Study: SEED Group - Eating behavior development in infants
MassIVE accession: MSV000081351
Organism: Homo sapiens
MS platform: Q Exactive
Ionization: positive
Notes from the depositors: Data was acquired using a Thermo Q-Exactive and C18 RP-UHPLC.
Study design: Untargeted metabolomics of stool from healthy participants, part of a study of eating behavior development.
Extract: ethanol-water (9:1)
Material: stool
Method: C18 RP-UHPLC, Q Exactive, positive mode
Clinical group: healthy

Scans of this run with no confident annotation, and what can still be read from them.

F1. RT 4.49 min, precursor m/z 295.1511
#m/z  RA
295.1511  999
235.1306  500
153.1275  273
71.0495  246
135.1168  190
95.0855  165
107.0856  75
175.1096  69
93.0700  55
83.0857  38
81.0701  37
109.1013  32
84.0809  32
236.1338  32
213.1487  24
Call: Likely formula C14H24O5 ([M+Na]+, ion C14H24NaO5+). This scan alone may not settle the call.
Annotated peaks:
- m/z 295.1511 C14H24NaO5+ (precursor)
- m/z 235.1306 C12H20NaO3+ loss of C2H4O2
- m/z 213.1487 C12H21O3+ loss of C2H3NaO2
- m/z 175.1096 C10H16NaO+
- m/z 153.1275 C10H17O+
- m/z 135.1168 C10H15+
- m/z 109.1013 C8H13+
- m/z 107.0856 C8H11+
- m/z 95.0855 C7H11+
- m/z 93.0700 C7H9+
- m/z 83.0857 C6H11+
- m/z 81.0701 C6H9+
- m/z 71.0495 C4H7O+

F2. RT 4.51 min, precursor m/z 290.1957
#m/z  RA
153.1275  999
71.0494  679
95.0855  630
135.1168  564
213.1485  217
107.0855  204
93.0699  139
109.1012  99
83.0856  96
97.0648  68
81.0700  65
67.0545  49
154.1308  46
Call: Likely formula C14H24O5 ([M+NH4]+, ion C14H28NO5+).
Annotated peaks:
- m/z 213.1485 C12H21O3+ loss of C2H7NO2
- m/z 153.1275 C10H17O+
- m/z 135.1168 C10H15+
- m/z 109.1012 C8H13+
- m/z 107.0855 C8H11+
- m/z 97.0648 C6H9O+
- m/z 95.0855 C7H11+
- m/z 93.0699 C7H9+
- m/z 83.0856 C6H11+
- m/z 81.0700 C6H9+
- m/z 71.0494 C4H7O+
- m/z 67.0545 C5H7+

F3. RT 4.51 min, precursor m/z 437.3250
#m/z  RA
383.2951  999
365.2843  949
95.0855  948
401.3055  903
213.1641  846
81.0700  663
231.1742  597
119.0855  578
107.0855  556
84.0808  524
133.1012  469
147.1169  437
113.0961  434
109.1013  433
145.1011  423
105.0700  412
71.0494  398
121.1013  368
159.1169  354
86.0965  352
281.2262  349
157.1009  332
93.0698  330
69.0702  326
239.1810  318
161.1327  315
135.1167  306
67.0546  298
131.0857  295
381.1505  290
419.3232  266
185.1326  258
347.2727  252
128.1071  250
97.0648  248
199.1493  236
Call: Losses from the precursor: 2 H2O to 401.3055, 3 H2O to 383.2951. Fragments with one fitting formula: 161.1327 C12H17+, 159.1169 C12H15+, 157.1009 C12H13+, 147.1169 C11H15+, 145.1011 C11H13+, 135.1167 C10H15+, 131.0857 C10H11+, 128.1071 C7H14NO+, 121.1013 C9H13+, 119.0855 C9H11+, 113.0961 C7H13O+, 109.1013 C8H13+, 107.0855 C8H11+, 105.0700 C8H9+, 97.0648 C6H9O+, 95.0855 C7H11+, 93.0698 C7H9+, 86.0965 C5H12N+, 84.0808 C5H10N+, 81.0700 C6H9+, 71.0494 C4H7O+, 69.0702 C5H9+, 67.0546 C5H7+. Often a marker: 86.0965 (leucine or isoleucine immonium), 84.0808 (lysine or pipecolate immonium); isomers are possible. No formula scored well. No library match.

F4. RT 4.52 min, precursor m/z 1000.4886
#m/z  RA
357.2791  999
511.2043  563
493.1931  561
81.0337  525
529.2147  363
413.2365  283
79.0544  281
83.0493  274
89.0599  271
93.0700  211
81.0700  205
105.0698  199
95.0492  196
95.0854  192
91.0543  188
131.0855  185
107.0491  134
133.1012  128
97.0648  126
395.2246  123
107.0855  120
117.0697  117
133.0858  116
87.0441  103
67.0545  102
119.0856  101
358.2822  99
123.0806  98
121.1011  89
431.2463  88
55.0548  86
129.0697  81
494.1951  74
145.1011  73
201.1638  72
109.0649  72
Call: Fragments with one fitting formula: 145.1011 C11H13+, 131.0855 C10H11+, 129.0697 C10H9+, 123.0806 C8H11O+, 121.1011 C9H13+, 119.0856 C9H11+, 117.0697 C9H9+, 109.0649 C7H9O+, 107.0855 C8H11+, 107.0491 C7H7O+, 105.0698 C8H9+, 97.0648 C6H9O+, 95.0854 C7H11+, 95.0492 C6H7O+, 93.0700 C7H9+, 91.0543 C7H7+, 89.0599 C4H9O2+, 87.0441 C4H7O2+, 83.0493 C5H7O+, 81.0700 C6H9+, 81.0337 C5H5O+, 79.0544 C6H7+, 67.0545 C5H7+, 55.0548 C4H7+. Often a marker: 91.0543 (benzyl or tropylium), 89.0599 (polyethylene glycol unit); isomers are possible. No formula scored well. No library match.

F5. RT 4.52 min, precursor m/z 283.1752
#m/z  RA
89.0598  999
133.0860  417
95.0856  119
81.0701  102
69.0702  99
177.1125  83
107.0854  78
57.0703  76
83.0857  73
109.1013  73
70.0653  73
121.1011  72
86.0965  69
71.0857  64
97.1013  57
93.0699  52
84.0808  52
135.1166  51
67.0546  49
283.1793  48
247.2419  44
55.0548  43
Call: [M+H]+ of C12H26O7; probably Hexaethylene glycol, OCCOCCOCCOCCOCCOCCO or a near isomer. Likely class: Organooxygen compounds.
Candidates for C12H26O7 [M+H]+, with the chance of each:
- Hexaethylene glycol, OCCOCCOCCOCCOCCOCCO 0.45
- other 0.55
Annotated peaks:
- m/z 177.1125 C8H17O4+
- m/z 135.1166 C10H15+
- m/z 121.1011 C9H13+
- m/z 109.1013 C8H13+
- m/z 107.0854 C8H11+
- m/z 97.1013 C7H13+
- m/z 95.0856 C7H11+
- m/z 93.0699 C7H9+
- m/z 89.0598 C4H9O2+
- m/z 83.0857 C6H11+
- m/z 81.0701 C6H9+
- m/z 71.0857 C5H11+
- m/z 69.0702 C5H9+
- m/z 67.0546 C5H7+
- m/z 57.0703 C4H9+
- m/z 55.0548 C4H7+

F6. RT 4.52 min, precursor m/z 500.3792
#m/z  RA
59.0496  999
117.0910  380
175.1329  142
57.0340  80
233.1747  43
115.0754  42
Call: [M+NH4]+ of C24H50O9, probably PPG (8), CC(O)COC(C)COC(C)COC(C)COC(C)COC(C)COC(C)COC(C)CO. Likely class: Organooxygen compounds.
Candidates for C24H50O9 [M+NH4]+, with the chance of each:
- PPG (8), CC(O)COC(C)COC(C)COC(C)COC(C)COC(C)COC(C)COC(C)CO 0.72
- CC(O)COC(C)COC(C)COC(C)COCC(C)OCC(C)OCC(C)OCC(C)O 0.06
- other 0.22
Annotated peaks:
- m/z 233.1747 C12H25O4+
- m/z 175.1329 C9H19O3+
- m/z 117.0910 C6H13O2+
- m/z 115.0754 C6H11O2+
- m/z 59.0496 C3H7O+
- m/z 57.0340 C3H5O+

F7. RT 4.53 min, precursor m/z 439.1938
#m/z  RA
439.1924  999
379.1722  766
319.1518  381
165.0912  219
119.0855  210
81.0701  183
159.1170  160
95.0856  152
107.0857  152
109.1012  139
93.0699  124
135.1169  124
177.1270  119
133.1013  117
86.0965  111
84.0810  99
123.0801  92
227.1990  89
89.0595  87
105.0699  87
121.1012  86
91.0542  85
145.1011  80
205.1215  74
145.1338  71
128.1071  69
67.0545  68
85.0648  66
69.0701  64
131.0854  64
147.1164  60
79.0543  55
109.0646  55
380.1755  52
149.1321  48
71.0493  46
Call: Losses from the precursor: C2H4O2 to 379.1722. Fragments with one fitting formula: 159.1170 C12H15+, 149.1321 C11H17+, 147.1164 C11H15+, 145.1338 C7H17N2O+, 145.1011 C11H13+, 135.1169 C10H15+, 131.0854 C10H11+, 128.1071 C7H14NO+, 121.1012 C9H13+, 119.0855 C9H11+, 109.1012 C8H13+, 107.0857 C8H11+, 105.0699 C8H9+, 95.0856 C7H11+, 93.0699 C7H9+, 91.0542 C7H7+, 89.0595 C4H9O2+, 86.0965 C5H12N+, 85.0648 C5H9O+, 84.0810 C5H10N+, 81.0701 C6H9+, 79.0543 C6H7+, 71.0493 C4H7O+, 69.0701 C5H9+, 67.0545 C5H7+. Candidate ion formulas, none certain: C18H27N6O7+ (100% of fragment height). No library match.

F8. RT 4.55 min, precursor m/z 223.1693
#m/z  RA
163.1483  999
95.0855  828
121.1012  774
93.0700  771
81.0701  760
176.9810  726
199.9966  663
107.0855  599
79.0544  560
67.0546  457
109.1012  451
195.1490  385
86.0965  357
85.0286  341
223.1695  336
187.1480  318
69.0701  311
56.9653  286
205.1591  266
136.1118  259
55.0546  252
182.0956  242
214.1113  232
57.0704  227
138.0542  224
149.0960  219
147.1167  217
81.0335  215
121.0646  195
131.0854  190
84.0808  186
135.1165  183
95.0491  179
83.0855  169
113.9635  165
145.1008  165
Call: Losses from the precursor: H2O to 205.1591, 2 H2O to 187.1480, C2H4O2 to 163.1483. Fragments with one fitting formula: 163.1483 C12H19+, 147.1167 C11H15+, 135.1165 C10H15+, 121.1012 C9H13+, 109.1012 C8H13+, 107.0855 C8H11+, 95.0855 C7H11+, 95.0491 C6H7O+, 93.0700 C7H9+, 86.0965 C5H12N+, 85.0286 C4H5O2+, 83.0855 C6H11+, 81.0701 C6H9+, 81.0335 C5H5O+, 79.0544 C6H7+, 69.0701 C5H9+, 67.0546 C5H7+, 57.0704 C4H9+, 55.0546 C4H7+. Often a marker: 86.0965 (leucine or isoleucine immonium); isomers are possible. No formula scored well. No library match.

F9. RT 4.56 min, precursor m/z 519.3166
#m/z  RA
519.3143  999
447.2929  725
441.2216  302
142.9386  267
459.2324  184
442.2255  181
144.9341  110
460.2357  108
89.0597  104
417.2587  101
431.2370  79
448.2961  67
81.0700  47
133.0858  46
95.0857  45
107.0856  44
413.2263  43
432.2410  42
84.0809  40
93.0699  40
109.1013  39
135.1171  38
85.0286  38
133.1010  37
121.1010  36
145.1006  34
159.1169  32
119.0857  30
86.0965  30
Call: Best ion formula, uncertain: C24H48NaO10+. This scan alone may not settle the call.

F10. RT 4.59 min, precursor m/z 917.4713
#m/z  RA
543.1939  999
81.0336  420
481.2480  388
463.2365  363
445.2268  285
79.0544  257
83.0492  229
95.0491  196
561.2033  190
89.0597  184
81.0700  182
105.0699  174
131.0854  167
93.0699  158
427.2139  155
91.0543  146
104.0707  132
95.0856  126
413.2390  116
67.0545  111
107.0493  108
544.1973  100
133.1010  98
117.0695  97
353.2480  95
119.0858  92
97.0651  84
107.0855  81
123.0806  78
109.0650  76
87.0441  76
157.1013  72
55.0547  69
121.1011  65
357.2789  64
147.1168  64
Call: Fragments with one fitting formula: 157.1013 C12H13+, 147.1168 C11H15+, 131.0854 C10H11+, 123.0806 C8H11O+, 121.1011 C9H13+, 119.0858 C9H11+, 117.0695 C9H9+, 109.0650 C7H9O+, 107.0855 C8H11+, 107.0493 C7H7O+, 105.0699 C8H9+, 104.0707 C4H10NO2+, 97.0651 C6H9O+, 95.0856 C7H11+, 95.0491 C6H7O+, 93.0699 C7H9+, 91.0543 C7H7+, 89.0597 C4H9O2+, 87.0441 C4H7O2+, 83.0492 C5H7O+, 81.0700 C6H9+, 81.0336 C5H5O+, 79.0544 C6H7+, 67.0545 C5H7+, 55.0547 C4H7+. Often a marker: 89.0597 (polyethylene glycol unit); isomers are possible. No formula scored well. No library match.

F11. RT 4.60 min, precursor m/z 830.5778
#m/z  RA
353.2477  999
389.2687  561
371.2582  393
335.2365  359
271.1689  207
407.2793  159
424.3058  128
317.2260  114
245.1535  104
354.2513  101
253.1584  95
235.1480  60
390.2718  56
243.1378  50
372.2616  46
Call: [2M+NH4]+ of C24H38O5; a weak lead is CC(CCC(=O)O)C1CCC2C3C(=O)C(O)C4CC(O)CCC4(C)C3CCC12C or something close to it. Likely class: Steroids and steroid derivatives. Another ion of the same compound would help confirm this.
Annotated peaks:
- m/z 424.3058 C24H42NO5+
- m/z 407.2793 C24H39O5+
- m/z 389.2687 C24H37O4+
- m/z 371.2582 C24H35O3+
- m/z 353.2477 C24H33O2+
- m/z 335.2365 C24H31O+
- m/z 317.2260 C24H29+
- m/z 271.1689 C18H23O2+
- m/z 253.1584 C18H21O+
- m/z 245.1535 C16H21O2+
- m/z 243.1378 C16H19O2+
- m/z 235.1480 C18H19+

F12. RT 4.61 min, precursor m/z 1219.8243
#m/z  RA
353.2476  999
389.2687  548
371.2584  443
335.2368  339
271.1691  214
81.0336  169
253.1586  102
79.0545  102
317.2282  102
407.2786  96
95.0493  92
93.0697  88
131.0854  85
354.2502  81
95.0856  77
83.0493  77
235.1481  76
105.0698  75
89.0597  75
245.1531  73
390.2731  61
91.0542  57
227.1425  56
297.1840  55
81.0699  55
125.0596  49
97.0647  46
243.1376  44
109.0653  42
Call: Fragments with one fitting formula: 131.0854 C10H11+, 105.0698 C8H9+, 95.0856 C7H11+, 95.0493 C6H7O+, 93.0697 C7H9+, 91.0542 C7H7+, 89.0597 C4H9O2+, 83.0493 C5H7O+, 81.0699 C6H9+, 81.0336 C5H5O+, 79.0545 C6H7+. No formula scored well. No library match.

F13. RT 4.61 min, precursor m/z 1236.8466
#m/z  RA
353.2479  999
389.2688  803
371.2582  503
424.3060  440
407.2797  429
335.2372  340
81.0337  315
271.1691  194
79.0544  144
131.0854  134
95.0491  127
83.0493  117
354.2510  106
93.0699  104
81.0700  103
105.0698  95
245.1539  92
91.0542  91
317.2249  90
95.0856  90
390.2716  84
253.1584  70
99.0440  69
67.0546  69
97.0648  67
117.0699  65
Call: Fragments with one fitting formula: 131.0854 C10H11+, 117.0699 C9H9+, 105.0698 C8H9+, 99.0440 C5H7O2+, 97.0648 C6H9O+, 95.0856 C7H11+, 95.0491 C6H7O+, 93.0699 C7H9+, 91.0542 C7H7+, 83.0493 C5H7O+, 81.0700 C6H9+, 81.0337 C5H5O+, 79.0544 C6H7+, 67.0546 C5H7+. No formula scored well. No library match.

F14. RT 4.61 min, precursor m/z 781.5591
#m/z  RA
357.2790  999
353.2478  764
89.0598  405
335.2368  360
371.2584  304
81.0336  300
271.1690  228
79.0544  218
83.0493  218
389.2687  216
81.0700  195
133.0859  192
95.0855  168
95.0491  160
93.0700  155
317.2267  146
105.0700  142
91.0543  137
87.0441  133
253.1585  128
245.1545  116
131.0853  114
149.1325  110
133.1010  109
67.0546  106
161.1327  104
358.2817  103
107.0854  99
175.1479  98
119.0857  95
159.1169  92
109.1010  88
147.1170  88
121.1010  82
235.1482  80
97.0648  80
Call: [M+H]+ of C48H76O8; probably CC(CCC(=O)O)C1CCC2C3C(O)CC4CC(OC(=O)CCC(C)C5CCC6C7C(O)CC8CC(O)CCC8(C)C7CC(=O)C56C)CCC4(C)C3CCC12C or a near isomer. Likely class: Steroids and steroid derivatives.
Candidates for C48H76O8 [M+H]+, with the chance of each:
- CC(CCC(=O)O)C1CCC2C3C(O)CC4CC(OC(=O)CCC(C)C5CCC6C7C(O)CC8CC(O)CCC8(C)C7CC(=O)C56C)CCC4(C)C3CCC12C 0.25
- other 0.75
Annotated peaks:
- m/z 389.2687 C24H37O4+
- m/z 371.2584 C24H35O3+
- m/z 357.2790 C24H37O2+
- m/z 353.2478 C24H33O2+
- m/z 335.2368 C24H31O+
- m/z 317.2267 C24H29+
- m/z 271.1690 C18H23O2+
- m/z 253.1585 C18H21O+
- m/z 245.1545 C16H21O2+
- m/z 235.1482 C18H19+
- m/z 175.1479 C13H19+
- m/z 161.1327 C12H17+
- m/z 159.1169 C12H15+
- m/z 149.1325 C11H17+
- m/z 147.1170 C11H15+
- m/z 131.0853 C10H11+
- m/z 121.1010 C9H13+
- m/z 119.0857 C9H11+
- m/z 109.1010 C8H13+
- m/z 107.0854 C8H11+
- m/z 105.0700 C8H9+
- m/z 97.0648 C6H9O+
- m/z 95.0855 C7H11+
- m/z 95.0491 C6H7O+
- m/z 93.0700 C7H9+
- m/z 91.0543 C7H7+
- m/z 87.0441 C4H7O2+
- m/z 83.0493 C5H7O+
- m/z 81.0700 C6H9+
- m/z 81.0336 C5H5O+
- m/z 79.0544 C6H7+
- m/z 67.0546 C5H7+

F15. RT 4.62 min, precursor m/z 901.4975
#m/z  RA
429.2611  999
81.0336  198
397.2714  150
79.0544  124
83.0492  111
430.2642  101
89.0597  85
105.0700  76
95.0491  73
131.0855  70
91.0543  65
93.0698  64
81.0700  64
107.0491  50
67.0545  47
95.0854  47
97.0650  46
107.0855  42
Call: Fragments with one fitting formula: 131.0855 C10H11+, 107.0491 C7H7O+, 105.0700 C8H9+, 95.0491 C6H7O+, 93.0698 C7H9+, 91.0543 C7H7+, 89.0597 C4H9O2+, 83.0492 C5H7O+, 81.0700 C6H9+, 81.0336 C5H5O+, 79.0544 C6H7+. No formula scored well. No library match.
